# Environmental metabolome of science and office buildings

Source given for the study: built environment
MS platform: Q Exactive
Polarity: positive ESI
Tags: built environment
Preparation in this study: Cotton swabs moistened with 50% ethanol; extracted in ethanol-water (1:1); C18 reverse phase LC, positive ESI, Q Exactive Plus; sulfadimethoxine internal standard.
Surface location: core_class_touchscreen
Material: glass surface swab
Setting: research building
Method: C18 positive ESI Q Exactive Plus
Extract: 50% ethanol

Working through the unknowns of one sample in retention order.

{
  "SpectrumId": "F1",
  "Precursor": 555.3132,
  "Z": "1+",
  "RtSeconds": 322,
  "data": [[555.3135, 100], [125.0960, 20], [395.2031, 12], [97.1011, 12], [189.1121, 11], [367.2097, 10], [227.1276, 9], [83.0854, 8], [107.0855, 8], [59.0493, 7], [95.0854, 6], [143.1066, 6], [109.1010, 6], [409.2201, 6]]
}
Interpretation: Best ion formula, uncertain: C27H48NaO10+.
Assigned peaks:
- 59.0493 = C3H7O+
- 83.0854 = C6H11+
- 95.0854 = C7H11+
- 97.1011 = C7H13+
- 107.0855 = C8H11+
- 109.1010 = C8H13+
- 125.0960 = C8H13O+
- 143.1066 = C8H15O2+
- 189.1121 = C9H17O4+
- 227.1276 = C12H19O4+
- 367.2097 = C18H32NaO6+ (loss of C9H16O4)
- 395.2031 = C19H32NaO7+ (loss of C8H16O3)
- 409.2201 = C20H34NaO7+ (loss of C7H14O3)
- 555.3135 = C27H48NaO10+ (precursor)

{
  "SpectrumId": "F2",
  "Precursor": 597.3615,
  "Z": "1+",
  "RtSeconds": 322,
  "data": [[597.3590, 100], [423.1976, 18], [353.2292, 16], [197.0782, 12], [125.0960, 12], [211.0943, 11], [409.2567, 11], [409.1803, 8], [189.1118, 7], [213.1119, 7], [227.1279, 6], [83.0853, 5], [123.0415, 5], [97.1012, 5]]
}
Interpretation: Ion C30H54NaO10+, likely [M+Na]+ of C30H54O10; structure open. A better scan would help confirm this. (p = 0.73).
Assigned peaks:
- 83.0853 = C6H11+
- 97.1012 = C7H13+
- 123.0415 = C5H8NaO2+
- 125.0960 = C8H13O+
- 189.1118 = C9H17O4+
- 197.0782 = C8H14NaO4+
- 211.0943 = C9H16NaO4+
- 213.1119 = C11H17O4+
- 227.1279 = C12H19O4+
- 353.2292 = C18H34NaO5+
- 423.1976 = C20H32NaO8+ (loss of C10H22O2)
- 597.3590 = C30H54NaO10+ (precursor)

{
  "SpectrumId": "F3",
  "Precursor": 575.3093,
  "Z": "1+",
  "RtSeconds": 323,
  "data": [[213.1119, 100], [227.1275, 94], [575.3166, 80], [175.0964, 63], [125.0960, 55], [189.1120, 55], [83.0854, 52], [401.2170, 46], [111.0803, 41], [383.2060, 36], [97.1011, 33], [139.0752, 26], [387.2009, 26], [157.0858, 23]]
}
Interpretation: Low-mass fragments fit 157.0858 C8H13O3+, 139.0752 C8H11O2+, 125.0960 C8H13O+, 111.0803 C7H11O+, 97.1011 C7H13+, 83.0854 C6H11+.
